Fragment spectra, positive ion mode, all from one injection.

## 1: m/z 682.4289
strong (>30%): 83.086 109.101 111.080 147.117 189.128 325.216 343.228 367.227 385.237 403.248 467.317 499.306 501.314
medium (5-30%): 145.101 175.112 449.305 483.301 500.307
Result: By mass alone: 147.117 C11H15+, 145.101 C11H13+, 111.080 C7H11O+, 109.101 C8H13+, 83.086 C6H11+. Observed at 3.4 min.

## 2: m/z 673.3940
strong (>30%): 673.393 [C36H58NaO10+ precursor]
medium (5-30%): 337.163 [C16H26NaO6+] 359.219 [C20H32NaO4+] 643.384 [C35H56NaO9+]
weak (<5%): 85.028 [C4H5O2+] 127.039 [C6H7O3+] 145.050 [C6H9O4+] 203.108 [C13H15O2+] 204.110 209.245 285.186 [C19H25O2+] 286.188 383.464 431.084 447.201 [C24H31O8+]
Result: Ion C36H58NaO10+, likely [M+Na]+ of C36H58O10; structure open. Another ion of the same compound would help confirm this. Observed at 3.4 min.

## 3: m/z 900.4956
strong (>30%): 85.029 [C4H5O2+] 105.018 [C3H5O4+] 109.028 [C6H5O2+] 109.101 [C8H13+] 127.039 [C6H7O3+] 173.132 [C13H17+] 189.164 [C14H21+] 373.273 [C24H37O3+] 419.331 [C30H43O+] 437.342 [C30H45O2+]
medium (5-30%): 87.008 [C3H3O3+] 97.029 [C5H5O2+] 145.050 [C6H9O4+] 175.148 [C13H19+] 203.180 [C15H23+] 221.154 [C14H21O2+] 355.263 [C24H35O2+] 481.296 [C30H41O5+]
Result: Ion C45H74NO17+, likely [M+NH4]+ of C45H70O17; structure open. Observed at 3.4 min.

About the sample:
Source: Cucumis melo
Instrument: Q Exactive
Study design: Melon roots were inoculated with Pseudomonas and Bacillus strains, including Bacillus velezensis FZB42 and mutants lacking lipopeptide or biofilm genes. Roots were sampled after 5 days in three root sections (start, middle, end) and compared with uninoculated controls.
Preparation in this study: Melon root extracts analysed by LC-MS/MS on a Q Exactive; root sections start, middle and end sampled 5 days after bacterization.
Material: root, start section
Treatment: uninoculated control
Time: 5 days
Data set: bacterized roots
